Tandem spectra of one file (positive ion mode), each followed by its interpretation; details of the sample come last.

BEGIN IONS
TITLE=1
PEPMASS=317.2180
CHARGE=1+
82.066 24 C5H8N+
84.081 16 C5H10N+
99.092 27 C5H11N2+
100.076 100 C5H10NO+
102.092 31 C5H12NO+
119.118 28 C5H15N2O+
153.102 19 C8H13N2O+
199.108 68 C9H15N2O3+
201.123 31 C9H17N2O3+
317.218 49 precursor
END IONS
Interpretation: C14H29N4O4+; most likely C14H28N4O4 as [M+H]+. No structure assigned. Confidence 0.88. It comes off at 166 s.
Ranked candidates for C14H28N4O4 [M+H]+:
- 22% NCCCCCN(O)C(=O)CCC(=O)NCCCCC=NO (in silico)
- 78% something else

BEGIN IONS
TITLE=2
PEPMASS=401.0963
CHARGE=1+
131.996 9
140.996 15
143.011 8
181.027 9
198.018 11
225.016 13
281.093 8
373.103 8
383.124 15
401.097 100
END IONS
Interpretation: Precursor loses CO to 373.103, C8H13NO5 to 198.018. It comes off at 238 s.

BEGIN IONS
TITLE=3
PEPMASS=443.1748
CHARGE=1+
155.079 26 C5H12N2NaO2+
197.090 4
239.100 28 C9H16N2NaO4+
265.080 19 C10H14N2NaO5+
267.095 3
269.074 8 C9H14N2NaO6+
283.091 3
293.073 5 C8H13N4O8+
311.085 100 C11H16N2NaO7+
443.175 29 precursor
END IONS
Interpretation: Likely Schizokinen, CC(=O)N(O)CCCNC(=O)CC(O)(CC(=O)NCCCN(O)C(C)=O)C(=O)O (C16H28N4O9, [M+Na]+). Confidence 0.72. It comes off at 275 s.
Ranked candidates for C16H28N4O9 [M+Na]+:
- 72% Schizokinen, CC(=O)N(O)CCCNC(=O)CC(O)(CC(=O)NCCCN(O)C(C)=O)C(=O)O
- 6% CC(CCN(O)C=O)NC(=O)CC(O)(CC(=O)NC(C)CCN(O)C=O)C(=O)O
- 22% something else

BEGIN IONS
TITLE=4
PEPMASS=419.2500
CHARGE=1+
84.081 42 C5H10N+
100.040 19 C4H6NO2+
102.092 39 C5H12NO+
165.102 16 C9H13N2O+
184.097 18 C9H14NO3+
201.123 100 C9H17N2O3+
283.128 23
301.140 51 C13H21N2O6+
319.234 93 C14H31N4O4+
419.251 53 precursor
END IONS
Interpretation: Tentatively bisucaberin B, NCCCCCN(O)C(=O)CCC(=O)NCCCCCN(O)C(=O)CCC(=O)O (C18H34N4O7, [M+H]+). Confidence 0.57. It comes off at 283 s.
Ranked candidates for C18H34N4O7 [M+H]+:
- 57% bisucaberin B, NCCCCCN(O)C(=O)CCC(=O)NCCCCCN(O)C(=O)CCC(=O)O
- 43% something else

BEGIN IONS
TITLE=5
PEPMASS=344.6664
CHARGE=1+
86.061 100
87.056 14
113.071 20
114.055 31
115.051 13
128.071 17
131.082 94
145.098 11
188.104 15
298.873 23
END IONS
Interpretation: Low-mass fragments fit 131.082 C5H11N2O2+, 128.071 C6H10NO2+, 115.051 C4H7N2O2+, 114.055 C5H8NO2+, 113.071 C5H9N2O+, 87.056 C3H7N2O+, 86.061 C4H8NO+. It comes off at 318 s.

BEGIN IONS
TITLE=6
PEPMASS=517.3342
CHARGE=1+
84.081 43 C5H10N+
100.040 23 C4H6NO2+
100.076 57 C5H10NO+
102.092 27 C5H12NO+
153.102 24 C8H13N2O+
181.097 33 C9H13N2O2+
199.108 32 C9H15N2O3+
201.124 68 C9H17N2O3+
319.234 34 C14H31N4O4+
517.335 100 precursor
END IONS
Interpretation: [M+H]+ of C23H44N6O7; a weak lead is abloxime / IC202C, NCCCCCN(O)C(=O)CCC(=O)NCCCCCN(O)C(=O)CCC(=O)NCCCCC=NO or something close to it. Confidence 0.65. It comes off at 329 s.
Ranked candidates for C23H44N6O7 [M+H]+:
- 21% abloxime / IC202C, NCCCCCN(O)C(=O)CCC(=O)NCCCCCN(O)C(=O)CCC(=O)NCCCCC=NO
- 79% something else

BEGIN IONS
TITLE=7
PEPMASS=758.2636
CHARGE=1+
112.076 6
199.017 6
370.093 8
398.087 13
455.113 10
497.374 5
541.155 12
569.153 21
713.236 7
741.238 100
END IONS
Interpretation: Precursor loses NH3 to 741.238. Low-mass fragments fit 112.076 C6H10NO+. It comes off at 331 s.

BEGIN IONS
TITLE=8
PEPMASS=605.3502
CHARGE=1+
84.081 47 C5H10N+
100.040 23 C4H6NO2+
102.092 22 C5H12NO+
165.102 24 C9H13N2O+
201.123 100 C9H17N2O3+
283.129 35 C13H19N2O5+
301.139 47 C13H21N2O6+
305.218 38 C13H29N4O4+
505.334 49 C22H45N6O7+
605.351 72 precursor
END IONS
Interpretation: [M+H]+ of C26H48N6O10; a weak lead is NCCCCN(O)C(=O)CCC(=O)NCCCCCN(O)C(=O)CCC(=O)NCCCCCN(O)C(=O)CCC(=O)O or something close to it. Confidence 0.52. It comes off at 337 s.
Ranked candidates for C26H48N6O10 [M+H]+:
- 28% NCCCCN(O)C(=O)CCC(=O)NCCCCCN(O)C(=O)CCC(=O)NCCCCCN(O)C(=O)CCC(=O)O
- 24% NCCCCCN(O)C(=O)CCC(=O)NCCCCCN(O)C(=O)CCC(=O)NCCCCN(O)C(=O)CCC(=O)O
- 6% NCCCCCN(O)C(=O)CCC(=O)NCCCCN(O)C(=O)CCC(=O)NCCCCCN(O)C(=O)CCC(=O)O
- 42% something else

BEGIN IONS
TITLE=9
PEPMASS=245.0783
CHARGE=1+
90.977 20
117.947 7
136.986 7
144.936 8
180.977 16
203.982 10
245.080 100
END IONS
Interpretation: Ion formula probably C12H14NaO4+. This ion alone may not settle the call. It comes off at 722 s.

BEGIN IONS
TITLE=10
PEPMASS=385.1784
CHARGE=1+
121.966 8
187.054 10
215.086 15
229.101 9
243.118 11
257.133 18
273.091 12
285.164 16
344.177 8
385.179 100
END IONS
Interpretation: Tentative formulas, best first: C26H25O3+ 0.26. It comes off at 910 s.

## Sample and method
Instrument: Q Exactive
Preparation in this study: Siderophore standard mixtures with or without mixed metal addition, measured at pH 2 and pH 8 on a Q Exactive; QC, blank and wash runs included.
Study design: A standard mixture of siderophores was infused with a mixture of metals (Zn, Fe, Cu, Co, Ni, Mn) to study metal binding. Runs compare metal addition at 50 and 100 concentration versus no added metal, at acidic and basic pH.
Treatment: mixed metals added (Zn, Fe, Cu, Co, Ni, Mn)
Setting: pH 2
Dose: 50
Run type: standard
Material: siderophore standard mixture
Dataset: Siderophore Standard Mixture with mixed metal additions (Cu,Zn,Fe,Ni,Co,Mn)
